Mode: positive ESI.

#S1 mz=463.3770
57.0704 17 C4H9+
67.0546 9 C5H7+
69.0702 22 C5H9+
71.0858 24 C5H11+
81.0701 17 C6H9+
83.0857 16 C6H11+
91.8889 11
93.0699 14 C7H9+
95.0856 21 C7H11+
97.0650 9 C6H9O+
97.1012 20 C7H13+
107.0856 8 C8H11+
109.1014 16 C8H13+
111.1171 11 C8H15+
121.1016 8 C9H13+
125.0604 8 C7H9O2+
149.0962 22 C10H13O+
165.0911 100 C10H13O2+
166.0945 8
167.0704 18 C9H11O3+
189.1277 9 C13H17O+
191.1069 15 C12H15O2+
203.1077 9 C13H15O2+
203.1433 9 C14H19O+
205.1228 14 C13H17O2+
231.1385 18 C15H19O2+
327.2266 17
445.3665 12
What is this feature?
Ion C29H51O4+, likely [M+H]+ of C29H50O4; structure open. This scan alone may not settle the call. Confidence 0.80. Retention time: 7.3 min.
Chance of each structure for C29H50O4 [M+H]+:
6% CC(=O)C12OC(C)(CCCC(C)CCCC(C)CCCC(C)C)CCC1(O)C(=O)C(C)=C2C
5% CC1=C(C)C(=O)C2(CCC(C)(O)CCCC(C)CCCC(C)CCCC(C)C)OC2(C)C1=O
4% CC1=C(C)C(=O)C(CCC(C)(O)CCCC(C)CCCC(C)CCCC(C)CO)=C(C)C1=O
4% Alpha-Tocospiro A, CC(=O)C1(O)C(C)=C(C)C(=O)C12CCC(C)(CCCC(C)CCCC(C)CCCC(C)C)O2
81% other

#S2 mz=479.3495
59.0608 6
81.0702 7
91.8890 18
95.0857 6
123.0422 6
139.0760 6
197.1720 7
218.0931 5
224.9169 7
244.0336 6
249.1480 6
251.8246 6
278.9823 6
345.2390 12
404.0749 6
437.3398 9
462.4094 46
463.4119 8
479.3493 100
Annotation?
The ion is C30H48NaO3+. This ion alone may not settle the call. Retention time: 7.4 min.

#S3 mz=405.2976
57.9970 1
67.0546 2 C5H7+
69.0701 3 C5H9+
81.0701 4 C6H9+
93.0698 3 C7H9+
95.0855 4 C7H11+
104.9144 1
107.0856 3 C8H11+
109.1012 3 C8H13+
113.0600 9 C6H9O2+
121.1014 4 C9H13+
123.0266 15
123.1170 3 C9H15+
124.0298 2
125.0213 22 C4H6NaO3+
135.1170 2 C10H15+
149.1328 2 C11H17+
158.1925 2
213.1644 2 C16H21+
352.9305 2
405.2975 100 precursor
Which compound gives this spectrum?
Ion formula probably C23H42NaO4+. This ion alone may not settle the call. Confidence 0.90. Retention time: 7.3 min.

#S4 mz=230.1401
78.0716 4
95.0855 6 C7H11+
103.9747 4
107.0856 6 C8H11+
110.0716 11 C5H8N3+
118.9495 5
121.0763 5 C7H9N2+
121.1014 6 C9H13+
121.9727 4
122.0717 7 C6H8N3+
130.9668 4
134.0716 4 C7H8N3+ (C5H8N2 lost)
135.1168 5
136.0874 6 C7H10N3+ (C5H6N2 lost)
147.0668 9 C7H7N4+ (C5H9N lost)
148.0820 4
148.0870 22 C8H10N3+ (C4H6N2 lost)
149.0824 11 C7H9N4+ (C5H7N lost)
149.1325 5
173.0007 4
173.0826 5 C9H9N4+ (C3H7N lost)
187.0982 12 C10H11N4+ (C2H5N lost)
188.0936 8 C9H10N5+ (C3H6 lost)
188.1060 17 C10H12N4+•
189.1140 13 C10H13N4+ (C2H3N lost)
190.1092 13 C9H12N5+ (C3H4 lost)
208.0337 5
230.1400 100 precursor
Identity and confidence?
Ion formula probably C12H16N5+. Confidence 0.83. Retention time: 7.3 min.

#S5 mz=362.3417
55.0547 5 C4H7+
57.0703 13 C4H9+
67.0545 11 C5H7+
69.0702 9 C5H9+
71.0858 1 C5H11+
74.0966 4 C4H12N+
79.0544 3 C6H7+
81.0336 4 C5H5O+
81.0700 13 C6H9+
83.0856 6 C6H11+
93.0699 3 C7H9+
95.0491 2 C6H7O+
95.0855 13 C7H11+
97.1012 4 C7H13+
98.0601 2 C5H8NO+
107.0856 3 C8H11+
109.1013 7 C8H13+
110.0602 2 C6H8NO+
119.0858 1 C9H11+
121.1013 4 C9H13+
123.1170 3 C9H15+
128.1071 1 C7H14NO+
135.1171 2 C10H15+
142.1230 1 C8H16NO+
154.1228 2 C9H16NO+
166.1227 2 C10H16NO+
289.2524 3 C20H33O+ (C4H11N lost)
362.3417 100 precursor
Best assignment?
Ion C24H44NO+, likely [M+H]+ of C24H43NO; structure open. Confidence 0.94. Retention time: 7.4 min.

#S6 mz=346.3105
53.0391 2 C4H5+
55.0547 2 C4H7+
67.0546 4 C5H7+
69.0702 6 C5H9+
79.0544 3 C6H7+
81.0337 4 C5H5O+
81.0701 5 C6H9+
83.0856 2 C6H11+
84.0809 4 C5H10N+
86.0965 11 C5H12N+
91.0542 1 C7H7+
93.0700 1 C7H9+
95.0491 1 C6H7O+
95.0856 6 C7H11+
97.1012 1 C7H13+
107.0855 2 C8H11+
109.1013 2 C8H13+
112.0759 10 C6H10NO+
119.0859 2 C9H11+
121.1014 2 C9H13+
123.0805 1 C8H11O+
123.1170 1 C9H15+
135.1172 2 C10H15+
149.1327 1 C11H17+
165.0911 1
169.0863 1
173.1320 1 C13H17+
346.3104 100 precursor
Identity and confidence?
Ion C23H40NO+, likely [M+H]+ of C23H39NO; structure open. Class: Piperidines. Confidence 0.88. Retention time: 7.4 min.

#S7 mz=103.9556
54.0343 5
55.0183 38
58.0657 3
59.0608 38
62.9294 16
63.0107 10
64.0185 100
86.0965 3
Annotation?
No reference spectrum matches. Formula: undetermined. Retention time: 7.4 min.

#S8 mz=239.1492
57.0703 24 C4H9+
69.0702 14 C5H9+
71.0859 23 C5H11+
73.0287 18 C3H5O2+
81.0700 16 C6H9+
83.0857 12 C6H11+
85.1013 15 C6H13+
87.0916 8
89.0598 100 C4H9O2+
91.8881 10
95.0855 15 C7H11+
100.1122 29
105.0336 16 C7H5O+
109.0763 9
109.1012 9 C8H13+
111.0917 12
112.0872 11
123.0806 10 C8H11O+
133.0863 34 C6H13O3+
140.0818 8
151.0974 8 C6H15O4+ (C4H8O2 lost)
159.0668 17
163.0753 17
198.0782 9
199.0857 21
200.0933 21
218.2158 8
219.0809 8
Which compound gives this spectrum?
Ion formula probably C10H23O6+. Confidence 0.59. Retention time: 7.4 min.
Chance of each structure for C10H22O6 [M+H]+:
43% pentaethylene glycol, OCCOCCOCCOCCOCCO
57% other

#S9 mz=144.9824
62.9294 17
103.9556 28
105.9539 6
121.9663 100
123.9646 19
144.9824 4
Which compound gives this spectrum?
Reads as inorganic or metal-containing ion. Confidence 0.80. Retention time: 7.3 min.

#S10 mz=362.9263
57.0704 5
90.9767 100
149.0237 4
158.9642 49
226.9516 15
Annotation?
Likely salt cluster ion: C5H5O10Na6+. Confidence 0.94. Retention time: 7.3 min.

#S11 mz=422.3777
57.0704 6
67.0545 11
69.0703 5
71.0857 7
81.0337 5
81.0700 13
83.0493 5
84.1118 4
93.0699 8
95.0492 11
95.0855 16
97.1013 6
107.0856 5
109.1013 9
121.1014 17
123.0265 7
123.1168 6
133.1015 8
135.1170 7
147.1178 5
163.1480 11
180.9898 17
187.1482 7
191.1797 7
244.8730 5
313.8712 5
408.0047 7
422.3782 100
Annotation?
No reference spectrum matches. Formula: undetermined. Low-mass fragments fit 163.1480 C12H19+, 135.1170 C10H15+, 133.1015 C10H13+, 123.1168 C9H15+, 121.1014 C9H13+, 109.1013 C8H13+, 107.0856 C8H11+, 97.1013 C7H13+, 95.0855 C7H11+, 95.0492 C6H7O+, 93.0699 C7H9+, 83.0493 C5H7O+, 81.0700 C6H9+, 81.0337 C5H5O+, 71.0857 C5H11+, 69.0703 C5H9+, 67.0545 C5H7+, 57.0704 C4H9+. Retention time: 7.3 min.

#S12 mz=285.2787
55.0548 16 C4H7+
57.0704 100 C4H9+
58.0739 7
69.0702 29 C5H9+
71.0858 61 C5H11+
81.0700 9 C6H9+
83.0856 19 C6H11+
85.1013 37 C6H13+
89.0597 38
95.0856 21 C7H11+
97.0648 7 C6H9O+
97.1012 16 C7H13+
101.0595 8 C5H9O2+
103.0754 31 C5H11O2+
107.0856 13 C8H11+
109.1013 8 C8H13+
111.0805 10 C7H11O+
117.0911 10 C6H13O2+
119.0640 6
121.1012 11 C9H13+
123.0807 6
135.1168 8 C10H15+
139.1122 8 C9H15O+
149.1328 7 C11H17+
153.1275 6 C10H17O+
201.1857 6 C12H25O2+ (C6H12 lost)
209.8260 6
285.2787 47 precursor
What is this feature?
Tentatively stearic acid, CCCCCCCCCCCCCCCCCC(=O)O or a related isomer (C18H36O2, [M+H]+). Confidence 0.51. Retention time: 7.4 min.
Chance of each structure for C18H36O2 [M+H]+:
51% stearic acid, CCCCCCCCCCCCCCCCCC(=O)O
6% ethyl hexadecanoate, CCCCCCCCCCCCCCCC(=O)OCC
43% other

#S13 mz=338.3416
55.0548 3 C4H7+
57.0704 36 C4H9+
69.0702 7 C5H9+
71.0858 7 C5H11+
74.0967 56 C4H12N+
81.0700 6 C6H9+
83.0856 7 C6H11+
85.1012 5 C6H13+
93.0699 3 C7H9+
95.0855 5 C7H11+
97.1011 6 C7H13+
100.0756 3 C5H10NO+
107.0855 3 C8H11+
109.1013 4 C8H13+
111.1169 3 C8H15+
121.1014 3 C9H13+
125.0964 2
135.1171 3 C10H15+
142.1229 5 C8H16NO+
156.1384 7 C9H18NO+
170.1542 6 C10H20NO+
184.1699 4 C11H22NO+
198.1857 3 C12H24NO+
212.2008 2 C13H26NO+
240.2324 3 C15H30NO+ (C7H14 lost)
282.2785 2
298.3109 3 C19H40NO+ (C3H4 lost)
338.3417 100 precursor
Annotation?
Ion C22H44NO+, likely [M+H]+ of C22H43NO; structure open. Confidence 0.82. Retention time: 7.3 min.

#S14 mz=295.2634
55.0547 31 C4H7+
57.0704 39 C4H9+
67.0546 41 C5H7+
69.0702 81 C5H9+
71.0858 16 C5H11+
81.0701 80 C6H9+
83.0856 81 C6H11+
90.9766 44
93.0701 26 C7H9+
95.0856 100 C7H11+
97.1012 73 C7H13+
105.0701 18 C8H9+
107.0856 33 C8H11+
109.1014 60 C8H13+
111.1170 30 C8H15+
119.0857 32 C9H11+
121.1014 36 C9H13+
123.1170 20 C9H15+
133.1016 35 C10H13+
135.1173 36 C10H15+
137.0966 17 C9H13O+
147.1172 23 C11H15+
149.1327 29 C11H17+
158.9641 20
161.1325 37 C12H17+
175.1482 27
245.2265 72 C18H29+ (CH6O2 lost)
263.2372 50 C18H31O+ (CH4O lost)
What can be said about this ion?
Tentatively the lipid FA 18:1;O methyl ester (C19H36O3, [M+H-H2O]+). Confidence 0.65. Retention time: 7.4 min.

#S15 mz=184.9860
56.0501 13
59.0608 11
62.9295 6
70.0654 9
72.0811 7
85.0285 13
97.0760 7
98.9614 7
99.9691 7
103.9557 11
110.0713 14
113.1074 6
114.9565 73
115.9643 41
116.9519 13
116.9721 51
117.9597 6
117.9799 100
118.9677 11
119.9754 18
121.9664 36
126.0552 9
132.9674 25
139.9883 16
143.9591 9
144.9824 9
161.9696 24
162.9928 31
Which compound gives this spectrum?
Reads as inorganic or metal-containing ion. This scan alone may not settle the call. Confidence 0.78. Retention time: 7.2 min.

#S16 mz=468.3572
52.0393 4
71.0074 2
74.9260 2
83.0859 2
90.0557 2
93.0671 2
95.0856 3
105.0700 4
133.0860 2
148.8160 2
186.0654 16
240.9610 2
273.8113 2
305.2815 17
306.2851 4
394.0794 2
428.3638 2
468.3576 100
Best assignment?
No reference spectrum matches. Formula: undetermined. Low-mass fragments fit 133.0860 C6H13O3+, 105.0700 C8H9+, 95.0856 C7H11+, 83.0859 C6H11+. Retention time: 7.4 min.

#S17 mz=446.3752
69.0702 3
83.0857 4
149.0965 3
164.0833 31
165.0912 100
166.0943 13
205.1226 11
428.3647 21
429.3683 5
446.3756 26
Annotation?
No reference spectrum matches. Formula candidates: C27H48N3O2+ (89% of fragment height). If right, neutral C27H47N3O2, [M+H]+. Under C27H48N3O2+: fragments: 428.3647 C27H46N3O+, 205.1226 C13H17O2+, 165.0912 C10H13O2+, 83.0857 C6H11+. Losses from the precursor: H2O to 428.3647. Retention time: 7.4 min.

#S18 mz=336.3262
55.0548 7 C4H7+
57.0704 22 C4H9+
58.0738 1
67.0546 5 C5H7+
69.0702 12 C5H9+
71.0858 3 C5H11+
74.0967 8 C4H12N+
79.0545 1 C6H7+
81.0701 9 C6H9+
83.0857 11 C6H11+
85.1013 2 C6H13+
93.0699 2 C7H9+
95.0492 1 C6H7O+
95.0856 10 C7H11+
97.1013 8 C7H13+
98.0601 1 C5H8NO+
107.0857 2 C8H11+
109.1014 5 C8H13+
111.1171 3 C8H15+
123.1171 2 C9H15+
133.1015 1 C10H13+
135.1171 1 C10H15+
137.1329 1 C10H17+
154.1230 2 C9H16NO+
263.2370 3 C18H31O+ (C4H11N lost)
266.2480 1 C17H32NO+ (C5H10 lost)
280.2639 2 C18H34NO+ (C4H8 lost)
336.3262 100 precursor
What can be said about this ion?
Likely the lipid FA 18:2 amide of isobutylamine (C22H41NO, [M+H]+). Confidence 0.74. Retention time: 7.2 min.

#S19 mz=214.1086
70.0655 14 C4H8N+
72.0811 8
81.0450 8 C4H5N2+
91.0291 12 C5H3N2+
95.0855 8
97.0760 8 C5H9N2+
100.1121 13
107.0606 7 C6H7N2+
109.0763 7 C6H9N2+
122.0713 7 C6H8N3+ (C5H4N2 lost)
131.0480 7
132.0559 44 C7H6N3+ (C4H6N2 lost)
133.0638 18 C7H7N3+•
134.0716 16 C7H8N3+ (C4H4N2 lost)
136.0874 10 C7H10N3+ (C4H2N2 lost)
146.0717 9 C8H8N3+ (C3H4N2 lost)
147.0670 7 C7H7N4+ (C4H5N lost)
149.0827 7 C7H9N4+ (C4H3N lost)
159.0665 7 C8H7N4+ (C3H5N lost)
172.0744 7
173.0825 77 C9H9N4+ (C2H3N lost)
174.0904 100 C9H10N4+•
175.0980 13 C9H11N4+ (C2HN lost)
187.0983 9 C10H11N4+ (HCN lost)
188.1059 8
192.0196 76
193.0233 7
214.1088 36 precursor
Which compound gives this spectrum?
Ion formula probably C11H12N5+. Confidence 0.58. Retention time: 7.3 min.

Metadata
Sample origin: Homo sapiens
Mass spectrometer: Q Exactive
Study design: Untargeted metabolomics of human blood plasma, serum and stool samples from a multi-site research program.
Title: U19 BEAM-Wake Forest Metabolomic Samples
Tags: Serum, Plasma, Fecal
